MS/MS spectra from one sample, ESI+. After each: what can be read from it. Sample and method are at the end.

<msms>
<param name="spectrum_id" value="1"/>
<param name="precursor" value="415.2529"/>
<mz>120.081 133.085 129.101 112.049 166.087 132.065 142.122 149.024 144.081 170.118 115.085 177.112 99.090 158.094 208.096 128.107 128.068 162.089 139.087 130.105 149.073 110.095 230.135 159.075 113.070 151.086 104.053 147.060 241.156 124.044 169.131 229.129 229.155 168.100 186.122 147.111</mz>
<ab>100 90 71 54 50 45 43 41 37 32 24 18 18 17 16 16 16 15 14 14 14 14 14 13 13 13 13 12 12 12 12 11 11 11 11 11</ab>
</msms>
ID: By mass alone: 115.085 C5H11N2O+, 99.090 C5H11N2+. RT = 268 s

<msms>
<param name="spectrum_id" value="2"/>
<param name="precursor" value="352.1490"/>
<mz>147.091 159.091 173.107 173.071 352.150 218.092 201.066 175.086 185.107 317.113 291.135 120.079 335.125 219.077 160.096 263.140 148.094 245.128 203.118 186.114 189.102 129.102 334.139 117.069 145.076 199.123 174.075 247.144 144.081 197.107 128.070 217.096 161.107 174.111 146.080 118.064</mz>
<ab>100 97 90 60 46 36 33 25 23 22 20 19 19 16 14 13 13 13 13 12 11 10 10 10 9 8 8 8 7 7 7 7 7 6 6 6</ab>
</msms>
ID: [M+H]+ of C16H21N3O6; best candidate, uncertain: Cc1cc2nc(C(N)=O)c(=O)n(CC(O)C(O)C(O)CO)c2cc1C. RT = 244 s.
Ranked candidates for C16H21N3O6 [M+H]+: Cc1cc2nc(C(N)=O)c(=O)n(CC(O)C(O)C(O)CO)c2cc1C (0.60) | Cc1ccc2nc(C(N)=O)c(=O)n(CC(O)C(O)C(O)CO)c2c1C (0.08) | none of these (0.32)
Annotated peaks: m/z 117.069 C9H9+ | m/z 118.064 C8H8N+ | m/z 120.079 C8H10N+ | m/z 128.070 C6H10NO2+ | m/z 145.076 C9H9N2+ | m/z 146.080 C6H12NO3+ | m/z 147.091 C9H11N2+ | m/z 159.091 C10H11N2+ | m/z 161.107 C10H13N2+ | m/z 173.071 C10H9N2O+ | m/z 173.107 C11H13N2+ | m/z 175.086 C10H11N2O+ | m/z 185.107 C12H13N2+ | m/z 189.102 C11H13N2O+ | m/z 197.107 C13H13N2+ | m/z 199.123 C13H15N2+ | m/z 201.066 C11H9N2O2+ | m/z 203.118 C12H15N2O+ | m/z 217.096 C12H13N2O2+ | m/z 218.092 C11H12N3O2+ | m/z 245.128 C14H17N2O2+ | m/z 247.144 C14H19N2O2+ | m/z 263.140 C14H19N2O3+ (loss of C2H3NO3) | m/z 291.135 C15H19N2O4+ (loss of CH3NO2) | m/z 317.113 C16H17N2O5+ (loss of H2O + NH3) | m/z 334.139 C16H20N3O5+ (loss of H2O) | m/z 352.150 C16H22N3O6+ precursor

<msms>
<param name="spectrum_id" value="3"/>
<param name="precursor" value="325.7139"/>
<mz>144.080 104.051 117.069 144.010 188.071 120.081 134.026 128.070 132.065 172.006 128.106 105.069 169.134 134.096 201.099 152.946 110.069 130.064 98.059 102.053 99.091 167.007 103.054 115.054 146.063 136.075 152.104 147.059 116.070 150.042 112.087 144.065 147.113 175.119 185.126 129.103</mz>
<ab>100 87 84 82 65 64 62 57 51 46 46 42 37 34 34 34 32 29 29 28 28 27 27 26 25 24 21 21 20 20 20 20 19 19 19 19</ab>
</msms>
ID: By mass alone: 116.070 C5H10NO2+, 102.053 C4H8NO2+, 99.091 C5H11N2+. RT = 270 s

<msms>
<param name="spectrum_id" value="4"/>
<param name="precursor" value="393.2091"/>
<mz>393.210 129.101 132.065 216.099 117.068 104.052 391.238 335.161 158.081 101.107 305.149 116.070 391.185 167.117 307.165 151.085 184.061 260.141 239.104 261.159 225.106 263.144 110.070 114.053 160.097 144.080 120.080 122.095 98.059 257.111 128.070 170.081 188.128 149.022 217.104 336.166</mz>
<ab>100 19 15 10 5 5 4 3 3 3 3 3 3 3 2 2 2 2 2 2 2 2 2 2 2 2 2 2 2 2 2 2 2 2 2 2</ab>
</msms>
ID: By mass alone: 116.070 C5H10NO2+, 101.107 C5H13N2+. RT = 253 s

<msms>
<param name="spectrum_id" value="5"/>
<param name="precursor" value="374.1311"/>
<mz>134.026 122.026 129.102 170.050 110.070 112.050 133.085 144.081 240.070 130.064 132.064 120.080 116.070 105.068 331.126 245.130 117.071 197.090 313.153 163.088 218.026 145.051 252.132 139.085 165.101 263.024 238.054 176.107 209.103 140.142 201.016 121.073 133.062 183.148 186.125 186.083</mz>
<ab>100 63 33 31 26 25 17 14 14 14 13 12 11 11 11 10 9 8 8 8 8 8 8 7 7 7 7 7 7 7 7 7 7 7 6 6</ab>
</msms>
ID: Likely formula C16H21N3O6 ([M+Na]+, ion C16H21N3NaO6+). This ion alone may not settle the call. RT = 253 s.
Annotated peaks: m/z 110.070 C5H8N3+ | m/z 112.050 C4H6N3O+ | m/z 116.070 C5H10NO2+ | m/z 117.071 C9H9+ | m/z 120.080 C8H10N+ | m/z 121.073 C5H10N2Na+ | m/z 130.064 C9H8N+ | m/z 132.064 C5H10NO3+ | m/z 133.085 C6H13O3+ | m/z 140.142 C9H18N+ | m/z 165.101 C9H13N2O+ | m/z 176.107 C11H14NO+ | m/z 183.148 C10H19N2O+ | m/z 186.083 C5H13N3NaO3+ | m/z 263.024 C9H8N2NaO6+ | m/z 331.126 C15H20N2NaO5+ (loss of HNCO)

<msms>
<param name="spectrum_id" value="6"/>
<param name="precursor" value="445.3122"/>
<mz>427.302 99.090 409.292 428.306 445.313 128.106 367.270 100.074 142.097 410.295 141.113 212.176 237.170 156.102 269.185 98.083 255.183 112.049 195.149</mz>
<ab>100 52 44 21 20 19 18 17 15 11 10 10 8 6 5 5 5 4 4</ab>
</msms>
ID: Best ion formula, uncertain: C20H41N6O5+. This ion alone may not settle the call. RT = 276 s.
Annotated peaks: m/z 99.090 C5H11N2+ | m/z 100.074 C5H10NO+ | m/z 112.049 C4H6N3O+ | m/z 128.106 C7H14NO+ | m/z 141.113 C6H13N4+ | m/z 142.097 C6H12N3O+ | m/z 156.102 C8H14NO2+ | m/z 195.149 C11H19N2O+ | m/z 255.183 C17H23N2+ | m/z 367.270 C19H35N4O3+ (loss of CH6N2O2) | m/z 409.292 C20H37N6O3+ (loss of 2 H2O) | m/z 427.302 C20H39N6O4+ (loss of H2O) | m/z 445.313 C20H41N6O5+ precursor

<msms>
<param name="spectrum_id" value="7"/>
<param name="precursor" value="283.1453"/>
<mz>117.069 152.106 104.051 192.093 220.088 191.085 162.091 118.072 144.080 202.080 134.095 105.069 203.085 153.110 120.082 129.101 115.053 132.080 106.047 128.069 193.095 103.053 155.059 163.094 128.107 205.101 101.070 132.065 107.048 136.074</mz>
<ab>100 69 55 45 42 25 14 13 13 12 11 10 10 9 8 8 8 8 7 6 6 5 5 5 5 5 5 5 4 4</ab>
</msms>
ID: Ranked ion formulas (unconfirmed): C14H23N2O2S+ (94% of fragment height). RT = 252 s

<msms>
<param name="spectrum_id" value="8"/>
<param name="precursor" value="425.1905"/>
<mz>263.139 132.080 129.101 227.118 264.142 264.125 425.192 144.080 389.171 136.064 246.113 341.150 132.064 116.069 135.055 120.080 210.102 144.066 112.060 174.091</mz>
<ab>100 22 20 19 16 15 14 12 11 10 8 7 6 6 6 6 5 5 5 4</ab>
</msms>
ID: Likely formula C20H28N2O8 ([M+H]+, ion C20H29N2O8+). A better scan would help confirm this. RT = 242 s.
Ranked candidates for C20H28N2O8 [M+H]+: O=C(CNC(Cc1ccccc1)C(=O)N1CCCC1C(=O)O)C(O)C(O)C(O)CO (in silico) (0.14) | O=C(O)C1CCCN1C(=O)C(Cc1ccccc1)NCC1(O)OC(CO)C(O)C1O (in silico) (0.03) | none of these (0.83)
Annotated peaks: m/z 116.069 C5H10NO2+ | m/z 120.080 C8H10N+ | m/z 132.064 C5H10NO3+ | m/z 132.080 C9H10N+ | m/z 135.055 C7H7N2O+ | m/z 174.091 C11H12NO+ | m/z 227.118 C14H15N2O+ | m/z 341.150 C19H21N2O4+ (loss of CH8O4) | m/z 389.171 C20H25N2O6+ (loss of 2 H2O) | m/z 425.192 C20H29N2O8+ precursor

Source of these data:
Source: Photorhabdus or Xenorhabdus
Mass spectrometer: impact
Preparation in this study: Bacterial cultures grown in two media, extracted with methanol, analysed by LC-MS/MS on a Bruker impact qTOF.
Method: Bruker impact qTOF LC-MS/MS
Material: bacterial culture extract
Extract: methanol
Data set: PhotoXeno Thai screen
Keywords: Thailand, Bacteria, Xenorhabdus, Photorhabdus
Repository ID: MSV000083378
